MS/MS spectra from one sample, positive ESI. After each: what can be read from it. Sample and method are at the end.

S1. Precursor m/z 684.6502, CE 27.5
60.0448/547 = C2H6NO+
61.0647/133 = C3H9O+
91.9498/795
121.8318/187
163.1575/154
211.2632/165
264.2688/347 = C18H34N+
265.2529/267 = C18H33O+
282.2805/999 = C18H36NO+
297.0741/181
300.2907/478 = C18H38NO2+
329.3249/167
378.8903/212
480.3616/188
559.2236/170
666.6413/363 = C42H84NO4+ loss of H2O
Result: Ion C42H86NO5+, likely [M+H]+ of C42H85NO5; structure open. Class: Sphingolipids. Eluted at 960 s.

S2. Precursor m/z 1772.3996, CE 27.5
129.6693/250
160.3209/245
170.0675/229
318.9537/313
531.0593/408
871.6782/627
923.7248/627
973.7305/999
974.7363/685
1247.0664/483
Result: Tentative composition C114H188NaO12+. Another ion of the same compound would help confirm this. Some main peaks are unassigned, so the spectrum may be mixed. Eluted at 1149 s.

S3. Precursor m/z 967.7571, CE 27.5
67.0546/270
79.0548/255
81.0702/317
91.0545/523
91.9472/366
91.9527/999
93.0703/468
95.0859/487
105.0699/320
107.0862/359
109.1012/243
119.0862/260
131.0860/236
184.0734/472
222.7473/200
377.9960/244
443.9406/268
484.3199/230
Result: Fragments with one fitting formula: 131.0860 C10H11+, 119.0862 C9H11+, 109.1012 C8H13+, 107.0862 C8H11+, 105.0699 C8H9+, 95.0859 C7H11+, 93.0703 C7H9+, 91.0545 C7H7+, 81.0702 C6H9+, 79.0548 C6H7+, 67.0546 C5H7+. Often a marker: 91.0545 (benzyl or tropylium); isomers are possible. Eluted at 1140 s.

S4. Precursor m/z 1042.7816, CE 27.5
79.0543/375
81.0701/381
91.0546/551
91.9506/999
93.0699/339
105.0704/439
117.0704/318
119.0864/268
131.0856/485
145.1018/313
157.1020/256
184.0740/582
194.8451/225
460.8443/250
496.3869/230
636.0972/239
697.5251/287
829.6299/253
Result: Fragments with one fitting formula: 157.1020 C12H13+, 145.1018 C11H13+, 131.0856 C10H11+, 119.0864 C9H11+, 117.0704 C9H9+, 105.0704 C8H9+, 93.0699 C7H9+, 91.0546 C7H7+, 81.0701 C6H9+, 79.0543 C6H7+. Often a marker: 91.0546 (benzyl or tropylium); isomers are possible. Eluted at 1135 s.

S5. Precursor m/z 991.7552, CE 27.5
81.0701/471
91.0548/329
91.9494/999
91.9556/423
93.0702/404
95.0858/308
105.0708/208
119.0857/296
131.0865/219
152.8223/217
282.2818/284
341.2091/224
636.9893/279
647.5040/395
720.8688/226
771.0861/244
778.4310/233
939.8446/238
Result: Tentative composition C65H100NO6+. The selected precursor is its M+1 isotope peak. Eluted at 1127 s.

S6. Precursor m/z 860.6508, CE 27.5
91.9538/239
120.1171/85
184.0742/999 = C5H15NO4P+
222.5359/81
Result: Tentative composition C51H91NO7P+. Eluted at 892 s.

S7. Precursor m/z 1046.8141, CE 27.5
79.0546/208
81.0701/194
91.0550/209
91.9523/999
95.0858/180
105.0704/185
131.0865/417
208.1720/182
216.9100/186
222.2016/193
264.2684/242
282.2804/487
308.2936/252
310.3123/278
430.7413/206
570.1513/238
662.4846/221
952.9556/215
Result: Fragments with one fitting formula: 131.0865 C10H11+, 105.0704 C8H9+, 95.0858 C7H11+, 91.0550 C7H7+, 81.0701 C6H9+, 79.0546 C6H7+. Often a marker: 91.0550 (benzyl or tropylium); isomers are possible. Eluted at 1168 s.

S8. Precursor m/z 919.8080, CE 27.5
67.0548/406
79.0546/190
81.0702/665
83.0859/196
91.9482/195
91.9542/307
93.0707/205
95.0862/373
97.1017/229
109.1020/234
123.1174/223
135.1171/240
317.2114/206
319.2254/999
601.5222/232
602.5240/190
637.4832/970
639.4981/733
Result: Tentative composition C57H108NO7+. The selected precursor is its M+1 isotope peak. The spectrum may be mixed. Eluted at 1118 s.

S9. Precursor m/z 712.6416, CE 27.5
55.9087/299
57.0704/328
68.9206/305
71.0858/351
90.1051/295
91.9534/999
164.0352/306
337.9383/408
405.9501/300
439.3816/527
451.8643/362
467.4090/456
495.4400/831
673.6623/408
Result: The ion is C43H86NO6+. A better scan would help confirm this. Some main peaks are unassigned, so the spectrum may be mixed. Eluted at 1125 s.

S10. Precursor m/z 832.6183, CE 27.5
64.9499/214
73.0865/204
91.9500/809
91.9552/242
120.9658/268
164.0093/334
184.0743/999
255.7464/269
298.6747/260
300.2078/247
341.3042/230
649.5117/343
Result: Tentative composition C47H88NNaO7P+. Another ion of the same compound would help confirm this. Some main peaks are unassigned, so the spectrum may be mixed. Eluted at 1003 s.

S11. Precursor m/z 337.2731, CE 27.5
55.0547/138 = C4H7+
57.0339/145 = C3H5O+
67.0546/345 = C5H7+
69.0702/295 = C5H9+
81.0702/525 = C6H9+
83.0857/265 = C6H11+
93.0702/122 = C7H9+
95.0859/503 = C7H11+
97.1016/180 = C7H13+
107.0859/123 = C8H11+
109.1016/312 = C8H13+
119.0860/83 = C9H11+
121.1016/121 = C9H13+
123.1174/172 = C9H15+
133.1016/104 = C10H13+
135.1174/83 = C10H15+
263.2380/102 = C18H31O+ loss of C3H6O2
337.2747/999 = precursor
Result: Tentative composition C21H37O3+. Eluted at 768 s.

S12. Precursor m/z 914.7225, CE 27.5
67.0546/674 = C5H7+
79.0544/470 = C6H7+
81.0699/738 = C6H9+
83.0856/528 = C6H11+
85.1018/339 = C6H13+
91.9495/999
93.0702/453 = C7H9+
95.0859/654 = C7H11+
107.0859/487 = C8H11+
109.1016/668 = C8H13+
117.0701/417 = C9H9+
123.1172/346 = C9H15+
131.0861/367 = C10H11+
135.1172/350 = C10H15+
145.1014/454 = C11H13+
215.1803/344 = C16H23+
274.1528/344
544.2377/351
Result: Tentative composition C59H96NO6+. The spectrum may be mixed. Eluted at 1146 s.

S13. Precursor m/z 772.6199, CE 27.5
66.9791/29
91.9490/100
115.9675/31
184.0739/999 = C5H15NO4P+
Result: Ion C44H87NO7P+, likely [M+H]+ of C44H86NO7P; structure open. Class: Glycerophospholipids. Eluted at 867 s.

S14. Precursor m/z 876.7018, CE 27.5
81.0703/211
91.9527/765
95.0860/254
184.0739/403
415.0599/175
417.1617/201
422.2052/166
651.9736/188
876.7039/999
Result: Fragments with one fitting formula: 95.0860 C7H11+, 81.0703 C6H9+. Eluted at 1160 s.

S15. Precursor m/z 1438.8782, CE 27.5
104.9229/142
111.1164/146 = C8H15+
186.0771/179 = C8H12NO4+
204.0870/200 = C8H14NO5+
204.1036/158 = C12H14NO2+
253.8691/174
264.2690/999 = C18H34N+
519.8101/195
858.0848/186
Result: Ion C71H128N3O26+, likely [M+H]+ of C71H127N3O26; structure open. Eluted at 764 s.
Chance of each structure for C71H127N3O26 [M+H]+: GM2 d18:1/22:1, CCCCCCCCC=CCCCCCCCCCCCC(=O)NC(COC1OC(CO)C(OC2OC(CO)C(OC3OC(CO)C(O)C(O)C3NC(C)=O)C(OC3(C(=O)O)CC(O)C(NC(C)=O)C(C(O)C(O)CO)O3)C2O)C(O)C1O)C(O)C=CCCCCCCCCCCCCC: 17%; GM2 d20:0/20:2, CCCCCC=CCC=CCCCCCCCCCC(=O)NC(COC1OC(CO)C(OC2OC(CO)C(OC3OC(CO)C(O)C(O)C3NC(C)=O)C(OC3(C(=O)O)CC(O)C(NC(C)=O)C(C(O)C(O)CO)O3)C2O)C(O)C1O)C(O)CCCCCCCCCCCCCCCCC: 3%; none of these: 80%

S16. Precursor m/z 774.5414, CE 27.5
91.9503/200
125.0007/59 = C2H6O4P+
146.9838/48 = C4H4O4P+
167.9807/197
184.0740/999 = C5H15NO4P+
185.0772/122
185.9907/93
186.0775/45
199.9986/45
226.0671/45
358.1787/44
359.0350/55
403.9949/46
530.1885/43
628.2321/56
645.7145/51
774.5398/580 = precursor
Result: Tentative composition C45H77NO7P+. This spectrum alone may not be enough to confirm it. Eluted at 796 s.

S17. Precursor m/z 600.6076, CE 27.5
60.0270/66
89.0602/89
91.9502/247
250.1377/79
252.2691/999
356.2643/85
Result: Tentative formulas, best first: C41H78NO+, score 0.57. Eluted at 991 s.

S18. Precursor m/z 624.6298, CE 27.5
57.0703/69 = C4H9+
60.0449/201 = C2H6NO+
64.0529/64
67.0550/78 = C5H7+
91.9535/163
95.0861/109 = C7H11+
132.8224/78
250.9744/85
266.2851/298 = C18H36N+
282.2798/149 = C18H36NO+
284.2958/552 = C18H38NO+
340.3581/342 = C22H46NO+
606.6189/999 = C40H80NO2+ loss of H2O
Result: Probably Cer 40:0;O2, C40H81NO3, as [M+H]+. Eluted at 1034 s.

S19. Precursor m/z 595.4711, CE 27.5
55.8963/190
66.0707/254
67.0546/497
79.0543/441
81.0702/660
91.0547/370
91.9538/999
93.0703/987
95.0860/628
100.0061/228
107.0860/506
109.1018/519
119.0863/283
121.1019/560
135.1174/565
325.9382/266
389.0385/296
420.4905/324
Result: Fragments with one fitting formula: 135.1174 C10H15+, 121.1019 C9H13+, 119.0863 C9H11+, 109.1018 C8H13+, 107.0860 C8H11+, 95.0860 C7H11+, 93.0703 C7H9+, 91.0547 C7H7+, 81.0702 C6H9+, 79.0543 C6H7+, 67.0546 C5H7+. Often a marker: 91.0547 (benzyl or tropylium); isomers are possible. Eluted at 1124 s.

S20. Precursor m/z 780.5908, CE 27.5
57.0703/194 = C4H9+
67.0545/115 = C5H7+
69.0702/328 = C5H9+
71.0857/159 = C5H11+
81.0701/109 = C6H9+
83.0858/304 = C6H11+
85.1014/180 = C6H13+
86.0968/386 = C5H12N+
91.9498/378
95.0860/242 = C7H11+
97.1016/417 = C7H13+
109.1017/192 = C8H13+
146.9820/999
184.0741/334 = C5H15NO4P+
299.6943/118
575.5029/195 = C37H67O4+
597.4902/546
639.5732/175 = C43H75O3+
Result: Tentative composition C45H83NO7P+. This spectrum alone may not be enough to confirm it. The spectrum may be mixed. Eluted at 761 s.

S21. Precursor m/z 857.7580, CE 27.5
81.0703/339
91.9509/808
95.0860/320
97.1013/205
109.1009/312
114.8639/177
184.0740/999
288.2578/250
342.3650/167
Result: Fragments with one fitting formula: 97.1013 C7H13+, 95.0860 C7H11+, 81.0703 C6H9+. Eluted at 1124 s.

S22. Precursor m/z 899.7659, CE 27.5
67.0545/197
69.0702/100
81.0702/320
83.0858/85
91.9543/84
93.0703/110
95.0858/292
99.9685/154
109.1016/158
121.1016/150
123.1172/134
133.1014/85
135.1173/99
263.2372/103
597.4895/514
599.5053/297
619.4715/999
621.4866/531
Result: Fragments with one fitting formula: 135.1173 C10H15+, 133.1014 C10H13+, 123.1172 C9H15+, 121.1016 C9H13+, 109.1016 C8H13+, 95.0858 C7H11+, 93.0703 C7H9+, 83.0858 C6H11+, 81.0702 C6H9+, 69.0702 C5H9+, 67.0545 C5H7+. The spectrum may be mixed. Eluted at 1157 s.

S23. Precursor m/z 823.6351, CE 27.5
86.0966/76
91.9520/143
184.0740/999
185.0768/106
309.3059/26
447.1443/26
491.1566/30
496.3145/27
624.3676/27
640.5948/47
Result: Probably PC O-40:5, C48H88NO7P, as [M+H]+. The selected precursor is its M+1 isotope peak. Eluted at 887 s.

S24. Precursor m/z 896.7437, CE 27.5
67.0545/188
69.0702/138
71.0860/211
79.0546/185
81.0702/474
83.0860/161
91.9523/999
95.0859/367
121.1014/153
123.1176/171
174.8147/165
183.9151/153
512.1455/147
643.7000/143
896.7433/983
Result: Fragments with one fitting formula: 123.1176 C9H15+, 121.1014 C9H13+, 95.0859 C7H11+, 83.0860 C6H11+, 81.0702 C6H9+, 79.0546 C6H7+, 71.0860 C5H11+, 69.0702 C5H9+, 67.0545 C5H7+. Eluted at 1151 s.

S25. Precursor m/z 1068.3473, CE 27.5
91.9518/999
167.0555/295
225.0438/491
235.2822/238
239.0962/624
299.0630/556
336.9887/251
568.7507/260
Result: Reads as siloxane background ion. Eluted at 1102 s.

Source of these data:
Species: Mus musculus
Instrument: Thermo Q Exactive Orbitrap
This injection: treatment: vehicle; medium: control diet; material: blood plasma; chromatography: Reversed phase; Thermo Acclaim C30 (150 x 2.1mm,3um); sample source: Plasma
Study: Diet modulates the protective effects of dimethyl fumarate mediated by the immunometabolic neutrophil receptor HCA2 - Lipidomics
